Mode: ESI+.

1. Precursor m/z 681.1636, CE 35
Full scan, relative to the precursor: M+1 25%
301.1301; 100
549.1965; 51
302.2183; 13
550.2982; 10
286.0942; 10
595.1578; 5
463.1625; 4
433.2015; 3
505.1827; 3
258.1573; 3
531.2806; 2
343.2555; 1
Best ion formula, uncertain: C30H33O18+. A better scan would help confirm this. It comes off at 2935 s.

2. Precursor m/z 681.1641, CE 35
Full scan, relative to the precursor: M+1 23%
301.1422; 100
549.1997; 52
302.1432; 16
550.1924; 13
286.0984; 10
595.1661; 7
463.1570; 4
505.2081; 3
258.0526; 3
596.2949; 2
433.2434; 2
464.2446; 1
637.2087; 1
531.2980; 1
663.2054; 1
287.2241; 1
Best ion formula, uncertain: C30H33O18+. A better scan would help confirm this. Confidence 0.77. It comes off at 2928 s.
Annotated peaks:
  301.1422 C18H21O4+
  595.1661 C27H31O15+ (loss of C3H2O3)
Ranked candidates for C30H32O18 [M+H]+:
  0.25 Chrysoeriol 7-O-(6''-malonyl-apiosyl-glucoside), COc1cc(-c2cc(=O)c3c(O)cc(OC4OC(COC(=O)CC(=O)O)C(O)C(O)C4OC4OCC(O)(CO)C4O)cc3o2)ccc1O
  0.75 other

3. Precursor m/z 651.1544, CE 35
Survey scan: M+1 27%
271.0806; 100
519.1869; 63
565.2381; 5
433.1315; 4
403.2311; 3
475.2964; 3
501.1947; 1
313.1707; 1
Tentative formulas, best first: C21H37N2O17P2+, score 0.13. It comes off at 2931 s.

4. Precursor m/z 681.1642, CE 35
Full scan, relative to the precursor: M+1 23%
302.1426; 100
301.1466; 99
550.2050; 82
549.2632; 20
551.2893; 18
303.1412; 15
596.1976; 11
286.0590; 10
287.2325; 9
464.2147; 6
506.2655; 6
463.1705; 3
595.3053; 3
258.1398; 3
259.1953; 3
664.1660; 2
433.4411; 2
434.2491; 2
Best ion formula, uncertain: C30H33O18+. A better scan would help confirm this. Some main peaks are unassigned, so the spectrum may be mixed. It comes off at 2926 s.

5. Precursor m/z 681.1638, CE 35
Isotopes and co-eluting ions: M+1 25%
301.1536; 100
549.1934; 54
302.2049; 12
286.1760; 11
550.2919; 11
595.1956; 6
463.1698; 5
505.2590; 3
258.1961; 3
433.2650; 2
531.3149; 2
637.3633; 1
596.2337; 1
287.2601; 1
Best ion formula, uncertain: C30H33O18+. A better scan would help confirm this. Some main peaks are unassigned, so the spectrum may be mixed. It comes off at 2934 s.

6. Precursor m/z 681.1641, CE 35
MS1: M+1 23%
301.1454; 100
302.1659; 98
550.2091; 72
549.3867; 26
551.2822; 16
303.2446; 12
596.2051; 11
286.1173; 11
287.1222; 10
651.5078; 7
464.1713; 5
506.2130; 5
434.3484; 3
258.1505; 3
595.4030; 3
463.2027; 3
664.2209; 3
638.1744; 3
Best ion formula, uncertain: C30H33O18+. A better scan would help confirm this. It comes off at 2931 s.

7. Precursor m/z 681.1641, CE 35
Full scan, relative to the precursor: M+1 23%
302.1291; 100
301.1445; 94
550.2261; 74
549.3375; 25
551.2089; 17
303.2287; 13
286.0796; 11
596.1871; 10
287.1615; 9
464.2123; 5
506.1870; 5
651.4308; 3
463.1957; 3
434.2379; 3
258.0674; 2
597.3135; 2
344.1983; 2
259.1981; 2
Best ion formula, uncertain: C30H33O18+. A better scan would help confirm this. Confidence 0.77. It comes off at 2930 s.
Annotated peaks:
  301.1445 C18H21O4+
  302.1291 C21H18O2+•
Ranked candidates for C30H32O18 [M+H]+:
  0.25 Chrysoeriol 7-O-(6''-malonyl-apiosyl-glucoside), COc1cc(-c2cc(=O)c3c(O)cc(OC4OC(COC(=O)CC(=O)O)C(O)C(O)C4OC4OCC(O)(CO)C4O)cc3o2)ccc1O
  0.75 other

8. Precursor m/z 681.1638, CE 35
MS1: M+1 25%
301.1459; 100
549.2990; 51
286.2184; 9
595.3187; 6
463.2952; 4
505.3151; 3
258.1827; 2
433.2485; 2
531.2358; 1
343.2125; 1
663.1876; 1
Best ion formula, uncertain: C30H33O18+. A better scan would help confirm this. It comes off at 2933 s.

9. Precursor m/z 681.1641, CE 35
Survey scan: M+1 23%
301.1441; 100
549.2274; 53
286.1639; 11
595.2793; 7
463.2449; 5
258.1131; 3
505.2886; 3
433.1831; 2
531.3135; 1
Best ion formula, uncertain: C30H33O18+. A better scan would help confirm this. Confidence 0.77. It comes off at 2932 s.
Annotated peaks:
  301.1441 C18H21O4+
Ranked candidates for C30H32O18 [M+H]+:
  0.25 Chrysoeriol 7-O-(6''-malonyl-apiosyl-glucoside), COc1cc(-c2cc(=O)c3c(O)cc(OC4OC(COC(=O)CC(=O)O)C(O)C(O)C4OC4OCC(O)(CO)C4O)cc3o2)ccc1O
  0.75 other

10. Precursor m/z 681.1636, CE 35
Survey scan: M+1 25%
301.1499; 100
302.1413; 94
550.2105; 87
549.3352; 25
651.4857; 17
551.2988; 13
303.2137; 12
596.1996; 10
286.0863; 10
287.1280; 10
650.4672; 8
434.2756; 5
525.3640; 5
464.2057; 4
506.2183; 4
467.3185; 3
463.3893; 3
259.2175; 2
Best ion formula, uncertain: C30H33O18+. A better scan would help confirm this. Some main peaks are unassigned, so the spectrum may be mixed. It comes off at 2936 s.

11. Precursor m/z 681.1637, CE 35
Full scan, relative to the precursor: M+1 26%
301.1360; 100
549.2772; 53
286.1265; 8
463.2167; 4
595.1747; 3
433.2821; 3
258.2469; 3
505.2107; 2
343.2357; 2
Best ion formula, uncertain: C30H33O18+. A better scan would help confirm this. Some main peaks are unassigned, so the spectrum may be mixed. It comes off at 2938 s.

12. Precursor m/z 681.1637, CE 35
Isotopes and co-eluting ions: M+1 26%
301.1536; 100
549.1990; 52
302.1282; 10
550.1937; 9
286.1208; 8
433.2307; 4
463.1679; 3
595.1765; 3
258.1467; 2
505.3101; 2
Best ion formula, uncertain: C30H33O18+. A better scan would help confirm this. Some main peaks are unassigned, so the spectrum may be mixed. It comes off at 2938 s.

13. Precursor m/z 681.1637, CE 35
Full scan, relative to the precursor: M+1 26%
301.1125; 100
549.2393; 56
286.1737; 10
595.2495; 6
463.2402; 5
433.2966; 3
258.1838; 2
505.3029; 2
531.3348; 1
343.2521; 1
Best ion formula, uncertain: C30H33O18+. A better scan would help confirm this. Confidence 0.77. It comes off at 2936 s.
Annotated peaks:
  301.1125 C10H21O10+
Ranked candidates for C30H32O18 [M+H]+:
  0.25 Chrysoeriol 7-O-(6''-malonyl-apiosyl-glucoside), COc1cc(-c2cc(=O)c3c(O)cc(OC4OC(COC(=O)CC(=O)O)C(O)C(O)C4OC4OCC(O)(CO)C4O)cc3o2)ccc1O
  0.75 other

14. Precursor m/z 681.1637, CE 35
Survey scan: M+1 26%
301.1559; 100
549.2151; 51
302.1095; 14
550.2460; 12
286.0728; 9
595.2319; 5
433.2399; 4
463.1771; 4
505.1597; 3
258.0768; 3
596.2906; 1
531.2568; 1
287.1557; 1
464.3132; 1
Best ion formula, uncertain: C30H33O18+. A better scan would help confirm this. It comes off at 2937 s.

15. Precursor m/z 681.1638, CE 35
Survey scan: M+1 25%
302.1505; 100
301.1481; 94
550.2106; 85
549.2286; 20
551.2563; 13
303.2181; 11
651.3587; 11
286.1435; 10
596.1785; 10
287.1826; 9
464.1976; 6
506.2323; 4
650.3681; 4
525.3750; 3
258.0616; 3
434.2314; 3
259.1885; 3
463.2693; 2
Best ion formula, uncertain: C30H33O18+. A better scan would help confirm this. It comes off at 2934 s.

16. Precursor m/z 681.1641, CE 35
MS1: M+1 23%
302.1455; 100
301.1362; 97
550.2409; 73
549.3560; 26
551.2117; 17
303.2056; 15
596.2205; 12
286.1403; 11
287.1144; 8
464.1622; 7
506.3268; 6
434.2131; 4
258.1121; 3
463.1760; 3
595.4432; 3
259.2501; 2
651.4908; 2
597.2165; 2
Best ion formula, uncertain: C30H33O18+. A better scan would help confirm this. Some main peaks are unassigned, so the spectrum may be mixed. It comes off at 2928 s.

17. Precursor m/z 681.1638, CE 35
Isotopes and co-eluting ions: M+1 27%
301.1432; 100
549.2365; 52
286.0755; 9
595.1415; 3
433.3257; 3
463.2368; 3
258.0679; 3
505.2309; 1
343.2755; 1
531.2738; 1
Best ion formula, uncertain: C30H33O18+. A better scan would help confirm this. Confidence 0.77. It comes off at 2939 s.
Annotated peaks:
  301.1432 C18H21O4+
Ranked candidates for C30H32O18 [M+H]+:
  0.25 Chrysoeriol 7-O-(6''-malonyl-apiosyl-glucoside), COc1cc(-c2cc(=O)c3c(O)cc(OC4OC(COC(=O)CC(=O)O)C(O)C(O)C4OC4OCC(O)(CO)C4O)cc3o2)ccc1O
  0.75 other

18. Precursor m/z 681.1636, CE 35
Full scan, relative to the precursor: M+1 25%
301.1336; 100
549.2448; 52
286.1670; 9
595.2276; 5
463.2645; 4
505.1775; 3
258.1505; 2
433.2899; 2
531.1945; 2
Best ion formula, uncertain: C30H33O18+. A better scan would help confirm this. Some main peaks are unassigned, so the spectrum may be mixed. It comes off at 2935 s.

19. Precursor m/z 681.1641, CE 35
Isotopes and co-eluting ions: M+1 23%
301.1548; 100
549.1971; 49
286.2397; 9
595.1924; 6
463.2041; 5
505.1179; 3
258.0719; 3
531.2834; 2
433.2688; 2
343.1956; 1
Best ion formula, uncertain: C30H33O18+. A better scan would help confirm this. Some main peaks are unassigned, so the spectrum may be mixed. It comes off at 2927 s.

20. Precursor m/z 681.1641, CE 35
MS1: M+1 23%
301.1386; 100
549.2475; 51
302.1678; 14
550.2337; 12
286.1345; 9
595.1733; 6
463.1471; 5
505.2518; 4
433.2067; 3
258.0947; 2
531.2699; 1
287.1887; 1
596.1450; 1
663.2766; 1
Best ion formula, uncertain: C30H33O18+. A better scan would help confirm this. Some main peaks are unassigned, so the spectrum may be mixed. It comes off at 2931 s.

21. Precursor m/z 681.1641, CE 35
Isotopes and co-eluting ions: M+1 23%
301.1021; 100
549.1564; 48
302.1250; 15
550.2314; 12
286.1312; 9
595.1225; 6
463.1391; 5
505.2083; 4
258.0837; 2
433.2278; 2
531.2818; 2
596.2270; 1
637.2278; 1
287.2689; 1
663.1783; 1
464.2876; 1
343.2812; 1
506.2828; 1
Best ion formula, uncertain: C30H33O18+. A better scan would help confirm this. Confidence 0.77. It comes off at 2929 s.
Annotated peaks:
  301.1021 C24H13+
  463.1391 C26H23O8+
Ranked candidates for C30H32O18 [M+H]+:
  0.25 Chrysoeriol 7-O-(6''-malonyl-apiosyl-glucoside), COc1cc(-c2cc(=O)c3c(O)cc(OC4OC(COC(=O)CC(=O)O)C(O)C(O)C4OC4OCC(O)(CO)C4O)cc3o2)ccc1O
  0.75 other

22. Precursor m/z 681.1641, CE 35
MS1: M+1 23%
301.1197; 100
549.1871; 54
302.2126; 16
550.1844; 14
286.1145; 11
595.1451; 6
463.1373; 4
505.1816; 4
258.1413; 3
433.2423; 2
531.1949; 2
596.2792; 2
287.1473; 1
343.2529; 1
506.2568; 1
Best ion formula, uncertain: C30H33O18+. A better scan would help confirm this. It comes off at 2932 s.

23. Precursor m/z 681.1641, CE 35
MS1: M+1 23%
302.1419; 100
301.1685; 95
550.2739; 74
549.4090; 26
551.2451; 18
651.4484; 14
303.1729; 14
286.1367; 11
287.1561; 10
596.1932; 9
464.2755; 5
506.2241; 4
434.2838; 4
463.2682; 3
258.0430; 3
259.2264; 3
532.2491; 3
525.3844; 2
Best ion formula, uncertain: C30H33O18+. A better scan would help confirm this. Some main peaks are unassigned, so the spectrum may be mixed. It comes off at 2933 s.

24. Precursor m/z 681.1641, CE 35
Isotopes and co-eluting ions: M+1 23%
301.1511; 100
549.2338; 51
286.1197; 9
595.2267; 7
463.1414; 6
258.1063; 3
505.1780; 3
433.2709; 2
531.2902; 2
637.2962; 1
Best ion formula, uncertain: C30H33O18+. A better scan would help confirm this. It comes off at 2931 s.

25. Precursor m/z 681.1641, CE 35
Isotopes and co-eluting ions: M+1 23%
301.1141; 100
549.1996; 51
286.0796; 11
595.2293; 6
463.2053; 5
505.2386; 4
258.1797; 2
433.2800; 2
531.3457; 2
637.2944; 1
Best ion formula, uncertain: C30H33O18+. A better scan would help confirm this. Confidence 0.77. It comes off at 2929 s.
Annotated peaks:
  301.1141 C10H21O10+
Ranked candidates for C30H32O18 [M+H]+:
  0.25 Chrysoeriol 7-O-(6''-malonyl-apiosyl-glucoside), COc1cc(-c2cc(=O)c3c(O)cc(OC4OC(COC(=O)CC(=O)O)C(O)C(O)C4OC4OCC(O)(CO)C4O)cc3o2)ccc1O
  0.75 other

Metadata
Listed for the study as a whole: Petroselinum crispum, blank sample
Instrument: LTQ-FT (Thermo Fisher Scientific)
Sample metadata: tissue: root; cultivar: Paramount; organism: Petroselinum crispum; treatment: cultivation shelf grown, 15N labeled
Project: LC-MS analysis of parsley
